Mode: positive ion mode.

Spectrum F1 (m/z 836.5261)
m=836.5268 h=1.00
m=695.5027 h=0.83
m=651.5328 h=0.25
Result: Tentative composition C49H75NO8P+. Class: Glycerophospholipids. Elutes at 344 s.
Peak assignments: m/z 651.5328 C43H71O4+ (C6H4NO4P lost); m/z 695.5027 C47H67O4+ (C2H8NO4P lost); m/z 836.5268 C49H75NO8P+ (precursor)

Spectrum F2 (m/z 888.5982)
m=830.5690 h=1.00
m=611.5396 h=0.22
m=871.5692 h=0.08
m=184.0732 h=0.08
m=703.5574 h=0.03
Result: Ion C47H87NO12P+, likely [M+NH4]+ of C47H83O12P; structure open. A better scan would help confirm this. Elutes at 345 s.
Peak assignments: m/z 184.0732 C5H15NO4P+; m/z 611.5396 C41H71O3+; m/z 830.5690 C45H83O11P+•; m/z 871.5692 C47H84O12P+ (NH3 lost)

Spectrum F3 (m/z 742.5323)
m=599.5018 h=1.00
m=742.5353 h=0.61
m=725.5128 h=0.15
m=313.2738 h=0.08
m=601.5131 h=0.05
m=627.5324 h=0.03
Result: [M+NH4]+ of C41H73O8P; a weak lead is CCCCCC=CCC=CCC=CCC=CCCCC(=O)OC(COC(=O)CCCCCCCCCCCCCCC)COP(=O)(O)OCC or something close to it. Class: Glycerophospholipids. Elutes at 351 s.
Structure candidates for C41H73O8P [M+NH4]+, most likely first: 0.52 CCCCCC=CCC=CCC=CCC=CCCCC(=O)OC(COC(=O)CCCCCCCCCCCCCCC)COP(=O)(O)OCC; 0.03 CCCCCC=CCC=CCC=CCC=CCCCC(=O)OCC(COP(=O)(O)OCC)OC(=O)CCCCCCCCCCCCCCC (in silico); 0.45 something else
Peak assignments: m/z 313.2738 C19H37O3+; m/z 599.5018 C39H67O4+ (C2H10NO4P lost); m/z 725.5128 C41H74O8P+ (NH3 lost); m/z 742.5353 C41H77NO8P+ (precursor)

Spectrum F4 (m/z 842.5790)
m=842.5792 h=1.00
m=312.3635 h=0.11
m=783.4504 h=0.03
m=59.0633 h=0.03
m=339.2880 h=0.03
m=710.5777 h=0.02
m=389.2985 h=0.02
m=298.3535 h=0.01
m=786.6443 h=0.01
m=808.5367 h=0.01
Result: Tentative composition C50H76N5O6+. Another ion of the same compound would help confirm this. Elutes at 342 s.
Peak assignments: m/z 312.3635 C21H46N+; m/z 389.2985 C20H41N2O5+; m/z 710.5777 C46H72N5O+ (C4H4O5 lost); m/z 808.5367 C49H70N5O5+ (CH6O lost); m/z 842.5792 C50H76N5O6+ (precursor)

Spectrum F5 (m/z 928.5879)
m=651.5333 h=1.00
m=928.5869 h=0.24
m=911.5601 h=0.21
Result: A weak lead: PI 40:6, C49H83O13P, [M+NH4]+. Elutes at 350 s.
Peak assignments: m/z 911.5601 C49H84O13P+ (NH3 lost); m/z 928.5869 C49H87NO13P+ (precursor)

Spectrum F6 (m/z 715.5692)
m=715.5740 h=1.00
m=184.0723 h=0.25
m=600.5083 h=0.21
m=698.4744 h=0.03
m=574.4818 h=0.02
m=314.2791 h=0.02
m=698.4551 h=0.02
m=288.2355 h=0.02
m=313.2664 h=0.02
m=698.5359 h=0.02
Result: Probably SM 35:2;O2, C40H79N2O6P, as [M+H]+. Elutes at 343 s.
Peak assignments: m/z 184.0723 C5H15NO4P+; m/z 715.5740 C40H80N2O6P+ (precursor)

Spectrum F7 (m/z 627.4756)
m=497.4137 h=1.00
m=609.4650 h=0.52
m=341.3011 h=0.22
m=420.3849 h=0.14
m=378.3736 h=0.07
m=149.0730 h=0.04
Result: Tentative composition C35H67N2O5S+. Elutes at 348 s.
Structure candidates for C35H66N2O5S [M+H]+, most likely first: 0.18 CCCCCCCCC=CCCCCCCCCCCCCCC(=O)SCCNC(=O)CCNC(=O)C(O)C(C)(C)CO (in silico); 0.82 something else
Peak assignments: m/z 378.3736 C25H48NO+; m/z 420.3849 C27H50NO2+; m/z 609.4650 C35H65N2O4S+ (H2O lost)

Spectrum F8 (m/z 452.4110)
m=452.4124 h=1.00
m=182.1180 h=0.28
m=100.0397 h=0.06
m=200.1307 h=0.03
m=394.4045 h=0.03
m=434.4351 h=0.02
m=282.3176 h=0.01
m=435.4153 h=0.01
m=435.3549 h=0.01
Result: Candidate ion formulas, none certain: C28H54NO3+, score 0.68. Top candidate: [M+H]+ of C28H53NO3. Assuming C28H54NO3+: peaks explained: 394.4045 C26H52NO+, 182.1180 C10H16NO2+, 100.0397 C4H6NO2+. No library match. Elutes at 334 s.

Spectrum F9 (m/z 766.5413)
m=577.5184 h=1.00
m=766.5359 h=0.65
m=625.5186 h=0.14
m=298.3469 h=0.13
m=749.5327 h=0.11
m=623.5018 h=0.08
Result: Ion C43H77NO8P+, likely [M+H]+ of C43H76NO8P; structure open. Elutes at 347 s.
Peak assignments: m/z 298.3469 C20H44N+; m/z 577.5184 C37H69O4+ (C6H8NO4P lost); m/z 625.5186 C41H69O4+ (C2H8NO4P lost); m/z 749.5327 C43H76NO7P+•; m/z 766.5359 C43H77NO8P+ (precursor)

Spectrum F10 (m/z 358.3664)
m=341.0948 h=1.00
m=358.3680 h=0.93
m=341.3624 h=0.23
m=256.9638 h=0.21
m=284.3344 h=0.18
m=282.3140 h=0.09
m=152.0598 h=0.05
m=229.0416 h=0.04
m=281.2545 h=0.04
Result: Tentative composition C22H48NO2+. A better scan would help confirm this. Some main peaks are unassigned, so the spectrum may be mixed. Elutes at 340 s.

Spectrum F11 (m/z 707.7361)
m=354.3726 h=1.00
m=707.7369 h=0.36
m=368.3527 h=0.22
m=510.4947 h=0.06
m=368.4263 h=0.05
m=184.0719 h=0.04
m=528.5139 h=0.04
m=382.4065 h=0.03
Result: Possibly a dimer of the ion at 354.3726. Candidate ion formulas, none certain: C46H95N2O2+, score 0.49. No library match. Elutes at 335 s.

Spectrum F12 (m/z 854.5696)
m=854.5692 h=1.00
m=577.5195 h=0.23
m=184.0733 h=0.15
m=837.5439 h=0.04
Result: Tentative composition C43H85NO13P+. Elutes at 342 s.
Peak assignments: m/z 184.0733 C5H15NO4P+; m/z 577.5195 C37H69O4+; m/z 837.5439 C43H82O13P+ (NH3 lost); m/z 854.5692 C43H85NO13P+ (precursor)

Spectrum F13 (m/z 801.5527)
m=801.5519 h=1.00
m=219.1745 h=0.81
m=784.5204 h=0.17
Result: [M+NH4]+ of C48H69N3O6; best candidate, uncertain: Irganox 3114, CC(C)(C)c1cc(Cn2c(=O)n(Cc3cc(C(C)(C)C)c(O)c(C(C)(C)C)c3)c(=O)n(Cc3cc(C(C)(C)C)c(O)c(C(C)(C)C)c3)c2=O)cc(C(C)(C)C)c1O. Class: Benzene and substituted derivatives. Elutes at 340 s.
Structure candidates for C48H69N3O6 [M+NH4]+, most likely first: 0.65 Irganox 3114, CC(C)(C)c1cc(Cn2c(=O)n(Cc3cc(C(C)(C)C)c(O)c(C(C)(C)C)c3)c(=O)n(Cc3cc(C(C)(C)C)c(O)c(C(C)(C)C)c3)c2=O)cc(C(C)(C)C)c1O; 0.35 something else
Peak assignments: m/z 219.1745 C15H23O+; m/z 801.5519 C48H73N4O6+ (precursor)

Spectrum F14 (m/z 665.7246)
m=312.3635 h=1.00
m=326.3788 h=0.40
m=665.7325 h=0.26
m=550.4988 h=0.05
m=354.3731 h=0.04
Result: Candidate ion formulas, none certain: C44H93N2O+, score 0.20. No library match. Elutes at 334 s.

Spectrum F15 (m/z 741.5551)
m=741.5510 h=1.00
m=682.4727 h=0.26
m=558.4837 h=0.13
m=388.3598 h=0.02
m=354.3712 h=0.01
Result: Composition C39H79N2NaO7P+; not identified further. Elutes at 336 s.

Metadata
Organism or sample type: Mus musculus
Time: 24 weeks of age
Strain: C57BL/6
Material: dorsal root ganglia
Treatment: control diet
Project: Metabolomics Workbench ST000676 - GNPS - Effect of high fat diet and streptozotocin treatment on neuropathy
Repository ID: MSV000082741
